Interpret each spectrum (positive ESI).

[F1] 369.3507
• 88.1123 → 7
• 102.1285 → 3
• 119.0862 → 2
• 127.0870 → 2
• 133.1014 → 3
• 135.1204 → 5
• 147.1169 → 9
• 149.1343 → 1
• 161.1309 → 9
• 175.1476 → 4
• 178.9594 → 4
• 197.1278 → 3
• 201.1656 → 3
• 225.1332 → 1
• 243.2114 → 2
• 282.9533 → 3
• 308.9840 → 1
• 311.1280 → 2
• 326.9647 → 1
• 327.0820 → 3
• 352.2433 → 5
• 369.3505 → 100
Ion formula probably C27H45+. This spectrum alone may not be enough to confirm it. Observed at 14.5 min.

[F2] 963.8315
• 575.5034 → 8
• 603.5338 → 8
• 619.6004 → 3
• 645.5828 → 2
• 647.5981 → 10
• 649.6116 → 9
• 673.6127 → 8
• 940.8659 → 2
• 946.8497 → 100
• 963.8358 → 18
Ion formula probably C61H112NaO6+. A better scan would help confirm this. Much of the strong signal is not assigned to this ion. Observed at 11.2 min.

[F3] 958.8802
• 102.1285 → 40
• 944.8627 → 81 <C60H114NO6+>
• 945.3749 → 2
• 958.8789 → 100 <C61H116NO6+ (precursor)>
Ion formula probably C61H116NO6+. (p = 0.62). Observed at 10.5 min.

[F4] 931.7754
• 265.2520 → 2
• 271.2404 → 2
• 289.2533 → 2
• 315.2668 → 2
• 339.2895 → 7 <C21H39O3+>
• 575.5026 → 1
• 577.5184 → 19
• 599.5040 → 1
• 601.5178 → 2
• 603.5330 → 54
• 605.5500 → 9
• 625.5209 → 4 <C41H69O4+>
• 627.5330 → 43
• 629.5483 → 4
• 649.5101 → 1
• 653.5522 → 14 <C43H73O4+>
• 891.7793 → 3
• 909.7849 → 12
• 926.8171 → 42
• 931.7713 → 100 <C59H104NaO6+ (precursor)>
Ion formula probably C59H104NaO6+. Class: Glycerolipids. (p = 0.67). Observed at 10.6 min.

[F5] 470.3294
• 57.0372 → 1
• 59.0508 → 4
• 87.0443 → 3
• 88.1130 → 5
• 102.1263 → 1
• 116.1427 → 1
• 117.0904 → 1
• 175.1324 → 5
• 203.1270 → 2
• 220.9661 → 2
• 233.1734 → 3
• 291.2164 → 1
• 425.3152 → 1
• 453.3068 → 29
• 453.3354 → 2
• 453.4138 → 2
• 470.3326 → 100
Fragments with one fitting formula: 88.1130 C5H14N+, 87.0443 C4H7O2+. Observed at 15.8 min.

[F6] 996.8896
• 88.1122 → 3
• 315.2676 → 3
• 339.2903 → 4
• 577.5175 → 12 <C37H69O4+>
• 601.5178 → 4
• 603.5328 → 39 <C39H71O4+>
• 629.5485 → 3
• 631.5641 → 4 <C41H75O4+>
• 653.5472 → 60 <C43H73O4+>
• 655.5620 → 5
• 679.5654 → 7
• 917.7962 → 3
• 935.8033 → 28
• 952.8279 → 100 <C61H110NO6+>
• 996.8923 → 17 <C64H118NO6+ (precursor)>
Ion formula probably C64H118NO6+. Class: Glycerolipids. (p = 0.87). Observed at 10.6 min.

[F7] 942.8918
• 549.4872 → 4 <C35H65O4+>
• 577.5211 → 18 <C37H69O4+>
• 599.5015 → 5
• 601.5228 → 5 <C39H69O4+>
• 605.5492 → 10 <C39H73O4+>
• 615.5789 → 3
• 619.6061 → 10 <C41H79O3+>
• 627.5444 → 3
• 633.5796 → 15 <C41H77O4+>
• 635.5950 → 29 <C41H79O4+>
• 643.6042 → 23 <C43H79O3+>
• 645.6176 → 54 <C43H81O3+>
• 647.6381 → 5
• 661.6131 → 21 <C43H81O4+>
• 663.6306 → 4 <C43H83O4+>
• 669.6168 → 5 <C45H81O3+>
• 671.6342 → 2
• 921.8271 → 35
• 925.8594 → 23 <C61H113O5+>
• 934.7873 → 3
• 934.8797 → 89
• 942.8818 → 100 <C61H116NO5+ (precursor)>
Ion formula probably C61H116NO5+. (p = 0.80). Observed at 11.4 min.

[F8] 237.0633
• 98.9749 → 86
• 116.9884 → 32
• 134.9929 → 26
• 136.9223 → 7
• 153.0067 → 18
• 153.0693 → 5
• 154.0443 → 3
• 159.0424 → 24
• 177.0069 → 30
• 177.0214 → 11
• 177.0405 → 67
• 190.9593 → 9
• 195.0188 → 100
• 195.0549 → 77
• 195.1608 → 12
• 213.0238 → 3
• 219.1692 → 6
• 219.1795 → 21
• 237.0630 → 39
Likely metal adduct ion. (p = 0.68). Observed at 18.0 min.

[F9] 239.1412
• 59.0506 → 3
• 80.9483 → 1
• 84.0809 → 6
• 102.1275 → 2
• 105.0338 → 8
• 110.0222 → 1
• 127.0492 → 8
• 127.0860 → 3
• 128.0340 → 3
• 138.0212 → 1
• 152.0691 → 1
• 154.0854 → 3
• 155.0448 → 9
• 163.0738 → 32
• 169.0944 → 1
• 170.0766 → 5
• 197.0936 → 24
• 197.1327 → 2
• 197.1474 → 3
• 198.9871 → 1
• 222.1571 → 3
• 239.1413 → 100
Neutral losses: C3H6 to 197.0936. Observed at 15.4 min.

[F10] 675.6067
• 149.1339 → 2
• 151.1486 → 2 <C11H19+>
• 163.1454 → 2
• 167.1051 → 1
• 177.1638 → 2 <C13H21+>
• 193.1197 → 1
• 203.1812 → 2
• 205.1952 → 2 <C15H25+>
• 207.1373 → 1
• 219.2084 → 2
• 221.1521 → 3
• 235.1661 → 1
• 269.2273 → 1
• 287.2382 → 5 <C20H31O+>
• 305.2471 → 36 <C20H33O2+>
• 369.3503 → 12 <C27H45+>
• 371.3664 → 8 <C27H47+>
• 387.3245 → 1
• 467.3855 → 1
• 616.1733 → 3
• 640.6164 → 3
• 675.6067 → 100 <C47H79O2+ (precursor)>
Ion formula probably C47H79O2+. (p = 0.68). Observed at 10.8 min.
Candidates for C47H78O2 [M+H]+, with the chance of each: CCCCCC=CCC=CCC=CCC=CCCCC(=O)OC1CCC2(C)C(CCC3C2CCC2(C)C(C(C)CCCC(C)C)CCC32)C1, p=0.30; CCCCCC=CCC=CCC=CCC=CCCCC(=O)OCC(C)CCCC(C)C1CCC2C3CCC4CCCCC4(C)C3CCC12C, p=0.16; not listed, p=0.54

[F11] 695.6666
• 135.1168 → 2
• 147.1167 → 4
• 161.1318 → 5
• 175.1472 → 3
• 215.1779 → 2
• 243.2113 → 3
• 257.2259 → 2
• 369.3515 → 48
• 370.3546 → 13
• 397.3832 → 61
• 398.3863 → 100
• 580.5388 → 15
Tentative formulas, best first: C43H87N2O4+ 0.27. Fragments with one fitting formula: 161.1318 C12H17+. Observed at 11.0 min.

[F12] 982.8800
• 537.5233 → 11
• 563.5392 → 12 <C37H71O3+>
• 565.5558 → 3 <C37H73O3+>
• 577.5179 → 2 <C37H69O4+>
• 597.4874 → 2 <C39H65O4+>
• 599.5053 → 2 <C39H67O4+>
• 605.5477 → 4 <C39H73O4+>
• 631.5655 → 5 <C41H75O4+>
• 633.5815 → 3 <C41H77O4+>
• 655.5674 → 5 <C43H75O4+>
• 659.6017 → 3
• 661.6085 → 2
• 681.5836 → 5 <C45H77O4+>
• 683.5971 → 8 <C45H79O4+>
• 685.6110 → 4 <C45H81O4+>
• 687.6273 → 2 <C45H83O4+>
• 819.7788 → 3
• 836.6176 → 16
• 836.8049 → 9
• 965.7343 → 3
• 965.8497 → 8 <C63H113O6+>
• 982.8788 → 100 <C63H116NO6+ (precursor)>
Composition C63H116NO6+; not identified further. Class: Glycerolipids. (p = 0.91). Observed at 11.0 min.

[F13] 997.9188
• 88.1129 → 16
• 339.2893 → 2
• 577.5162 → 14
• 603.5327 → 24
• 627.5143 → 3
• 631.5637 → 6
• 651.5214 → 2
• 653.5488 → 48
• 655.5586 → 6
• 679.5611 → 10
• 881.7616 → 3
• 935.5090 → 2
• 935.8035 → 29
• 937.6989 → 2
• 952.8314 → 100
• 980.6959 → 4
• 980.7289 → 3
Ion formula probably C65H121O6+. Much of the strong signal is not assigned to this ion. Observed at 10.6 min.

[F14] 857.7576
• 243.2136 → 2
• 259.2411 → 2
• 313.2716 → 2
• 367.3356 → 18 <C27H43+>
• 369.3514 → 79 <C27H45+>
• 527.4849 → 2
• 545.4990 → 2
• 575.5019 → 30 <C37H67O4+>
• 577.5191 → 4 <C37H69O4+>
• 601.5184 → 29 <C39H69O4+>
• 603.5383 → 2
• 671.5884 → 2
• 688.5226 → 4
• 688.6019 → 17 <C44H80O5+•>
• 839.7452 → 6 <C55H99O5+>
• 857.7590 → 100 <C55H101O6+ (precursor)>
Ion formula probably C55H101O6+. Observed at 10.5 min.

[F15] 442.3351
• 59.0506 → 9
• 88.1127 → 10
• 102.1268 → 4
• 117.0914 → 4
• 175.1332 → 14 <C9H19O3+>
• 233.1744 → 5 <C12H25O4+>
• 357.1490 → 2
• 425.2662 → 4
• 425.3116 → 99 <C21H45O8+>
• 442.3359 → 100 <C21H48NO8+ (precursor)>
[M+NH4]+ of C21H44O8; probably PPG (7), CC(O)COC(C)COC(C)COC(C)COC(C)COC(C)COC(C)CO or a near isomer. Class: Organooxygen compounds. (p = 0.76). Observed at 16.2 min.
Candidates for C21H44O8 [M+NH4]+, with the chance of each: PPG (7), CC(O)COC(C)COC(C)COC(C)COC(C)COC(C)COC(C)CO, p=0.20; CC(O)COCC(C)OCC(C)OCC(C)OCC(C)OCC(C)OCC(C)O, p=0.07; OCCCOCCCOCCCOCCCOCCCOCCCOCCCO, p=0.06; not listed, p=0.67

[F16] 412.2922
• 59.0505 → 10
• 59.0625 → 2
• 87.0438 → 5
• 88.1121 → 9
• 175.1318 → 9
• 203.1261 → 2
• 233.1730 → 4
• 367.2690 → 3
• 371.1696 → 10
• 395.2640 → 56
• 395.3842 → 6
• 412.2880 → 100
Neutral losses: NH3 to 395.2640. Fragments with one fitting formula: 88.1121 C5H14N+, 87.0438 C4H7O2+. Observed at 13.5 min.

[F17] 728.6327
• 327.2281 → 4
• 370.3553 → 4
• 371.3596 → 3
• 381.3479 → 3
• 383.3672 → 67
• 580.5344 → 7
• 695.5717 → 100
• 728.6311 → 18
Composition C50H82NO2+; not identified further. Much of the strong signal is not assigned to this ion. Observed at 10.6 min.

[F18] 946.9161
• 577.5190 → 3
• 603.5356 → 4
• 605.5558 → 4
• 617.5878 → 3
• 619.6026 → 36 <C41H79O3+>
• 631.5679 → 7
• 645.6182 → 12 <C43H81O3+>
• 647.6343 → 89 <C43H83O3+>
• 649.6489 → 10 <C43H85O3+>
• 673.6492 → 16 <C45H85O3+>
• 925.8577 → 100
• 929.8923 → 12 <C61H117O5+>
• 946.9160 → 71 <C61H120NO5+ (precursor)>
Composition C61H120NO5+; not identified further. Class: Glycerolipids. (p = 0.97). Observed at 11.8 min.

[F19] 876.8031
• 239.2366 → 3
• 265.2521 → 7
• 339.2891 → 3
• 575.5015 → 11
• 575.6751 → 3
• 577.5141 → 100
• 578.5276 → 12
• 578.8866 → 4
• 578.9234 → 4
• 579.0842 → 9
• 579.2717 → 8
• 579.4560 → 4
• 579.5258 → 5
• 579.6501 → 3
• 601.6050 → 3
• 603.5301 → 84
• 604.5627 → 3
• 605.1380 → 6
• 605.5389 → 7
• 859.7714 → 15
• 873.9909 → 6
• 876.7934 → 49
Ion formula probably C55H106NO6+. Another ion of the same compound would help confirm this. Observed at 10.7 min.

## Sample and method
Sample origin: Mus musculus
Preparation in this study: Plasma from 10-month-old offspring analysed by untargeted QTOF LC-MS; pooled plasma, experiment pool and lipid standard runs included.
Time: 10 months
Material: plasma
Treatment: maternal Western high-fat diet, no BPA
Data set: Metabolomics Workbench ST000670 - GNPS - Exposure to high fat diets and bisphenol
